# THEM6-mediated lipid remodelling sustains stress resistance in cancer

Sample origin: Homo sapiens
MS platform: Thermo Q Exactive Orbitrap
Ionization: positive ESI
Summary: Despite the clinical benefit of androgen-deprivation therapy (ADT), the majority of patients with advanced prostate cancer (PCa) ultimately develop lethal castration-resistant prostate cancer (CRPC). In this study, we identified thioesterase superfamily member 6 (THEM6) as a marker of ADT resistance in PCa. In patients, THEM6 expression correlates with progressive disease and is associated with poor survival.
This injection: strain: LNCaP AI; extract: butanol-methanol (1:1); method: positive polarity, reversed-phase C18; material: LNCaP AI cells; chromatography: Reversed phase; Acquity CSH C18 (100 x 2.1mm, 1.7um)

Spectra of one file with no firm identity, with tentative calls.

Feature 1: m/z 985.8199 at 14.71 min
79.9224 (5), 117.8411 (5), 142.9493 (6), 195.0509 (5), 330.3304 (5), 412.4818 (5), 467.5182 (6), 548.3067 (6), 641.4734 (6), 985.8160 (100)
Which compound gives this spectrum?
Composition C63H110NaO6+; not identified further. This ion alone may not settle the call.

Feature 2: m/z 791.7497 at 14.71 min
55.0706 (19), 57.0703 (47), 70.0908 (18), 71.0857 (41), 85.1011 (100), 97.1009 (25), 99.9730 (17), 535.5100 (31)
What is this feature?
Best ion formula, uncertain: C51H99O5+. This ion alone may not settle the call.
Peak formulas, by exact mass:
- m/z 57.0703 C4H9+
- m/z 71.0857 C5H11+
- m/z 85.1011 C6H13+
- m/z 97.1009 C7H13+
- m/z 535.5100 C35H67O3+

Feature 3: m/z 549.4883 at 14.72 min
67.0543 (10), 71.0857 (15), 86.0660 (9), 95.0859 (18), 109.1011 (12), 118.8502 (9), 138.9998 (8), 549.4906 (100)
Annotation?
Best ion formula, uncertain: C35H65O4+.
Peak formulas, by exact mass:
- m/z 67.0543 C5H7+
- m/z 71.0857 C5H11+
- m/z 95.0859 C7H11+
- m/z 109.1011 C8H13+
- m/z 549.4906 precursor

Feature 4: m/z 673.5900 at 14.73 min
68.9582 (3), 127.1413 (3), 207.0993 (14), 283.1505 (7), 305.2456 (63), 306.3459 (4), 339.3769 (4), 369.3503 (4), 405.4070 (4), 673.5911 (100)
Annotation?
A weak lead: CE 18:1, C45H78O2, [M+Na]+.
Peak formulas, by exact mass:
- m/z 305.2456 C18H34NaO2+
- m/z 405.4070 C26H54NaO+
- m/z 673.5911 precursor

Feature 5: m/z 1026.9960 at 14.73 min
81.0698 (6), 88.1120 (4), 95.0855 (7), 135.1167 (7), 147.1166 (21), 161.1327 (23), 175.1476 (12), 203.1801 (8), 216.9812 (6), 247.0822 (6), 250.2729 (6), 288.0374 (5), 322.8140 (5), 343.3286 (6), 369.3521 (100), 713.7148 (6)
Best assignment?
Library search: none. No confident formula. Low-mass fragments fit 161.1327 C12H17+, 147.1166 C11H15+, 135.1167 C10H15+, 95.0855 C7H11+, 81.0698 C6H9+.

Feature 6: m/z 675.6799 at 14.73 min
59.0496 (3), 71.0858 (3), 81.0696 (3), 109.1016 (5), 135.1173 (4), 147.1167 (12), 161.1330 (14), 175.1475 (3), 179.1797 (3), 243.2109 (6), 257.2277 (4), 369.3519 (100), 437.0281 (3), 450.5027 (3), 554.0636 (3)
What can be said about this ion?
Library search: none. Tentative formulas, best first: C49H87+ (79% of fragment height); C44H87N2O2+ (87% of fragment height). If right, neutral C49H86, [M+H]+. If C49H87+: main product ions: 369.3519 C27H45+, 257.2277 C19H29+, 243.2109 C18H27+, 161.1330 C12H17+, 147.1167 C11H15+, 135.1173 C10H15+, 109.1016 C8H13+.

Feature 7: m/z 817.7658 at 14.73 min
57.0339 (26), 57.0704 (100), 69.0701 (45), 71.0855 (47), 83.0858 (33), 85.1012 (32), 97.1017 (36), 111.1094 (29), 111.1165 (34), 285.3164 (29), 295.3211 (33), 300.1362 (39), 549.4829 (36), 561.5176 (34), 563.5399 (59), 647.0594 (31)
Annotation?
Best ion formula, uncertain: C53H101O5+.
Peak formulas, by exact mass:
- m/z 57.0339 C3H5O+
- m/z 57.0704 C4H9+
- m/z 69.0701 C5H9+
- m/z 71.0855 C5H11+
- m/z 83.0858 C6H11+
- m/z 85.1012 C6H13+
- m/z 97.1017 C7H13+
- m/z 111.1165 C8H15+
- m/z 285.3164 C19H41O+
- m/z 563.5399 C37H71O3+

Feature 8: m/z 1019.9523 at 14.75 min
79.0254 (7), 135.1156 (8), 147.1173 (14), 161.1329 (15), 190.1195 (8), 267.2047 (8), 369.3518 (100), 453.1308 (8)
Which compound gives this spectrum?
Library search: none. No confident formula. Low-mass fragments fit 161.1329 C12H17+, 147.1173 C11H15+.
